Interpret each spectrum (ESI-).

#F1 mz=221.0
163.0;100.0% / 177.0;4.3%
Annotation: Ion formula probably C8H5Cl2O3-. What was isolated is the M+2 isotope of that ion. It comes off at 37.5 min. Energy setting: 35.

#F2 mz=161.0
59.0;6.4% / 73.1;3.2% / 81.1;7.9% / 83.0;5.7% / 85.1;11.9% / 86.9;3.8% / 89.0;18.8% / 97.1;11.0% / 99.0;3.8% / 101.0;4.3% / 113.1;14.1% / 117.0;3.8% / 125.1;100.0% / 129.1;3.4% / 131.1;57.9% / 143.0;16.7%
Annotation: Ion formula probably C6H3Cl2O-. Possibly formed in the source. It comes off at 37.6 min. Energy setting: 35.

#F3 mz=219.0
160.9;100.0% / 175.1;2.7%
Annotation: Ion formula probably C8H5Cl2O3-. This scan alone may not settle the call. It comes off at 37.5 min. Energy setting: 35.

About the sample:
Listed for the study as a whole: Jatropha curcas, blank sample
Acquired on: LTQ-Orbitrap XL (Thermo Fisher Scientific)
Run details: dev stage: stage 4; tissue: fruit; organism: Jatropha curcas
Study: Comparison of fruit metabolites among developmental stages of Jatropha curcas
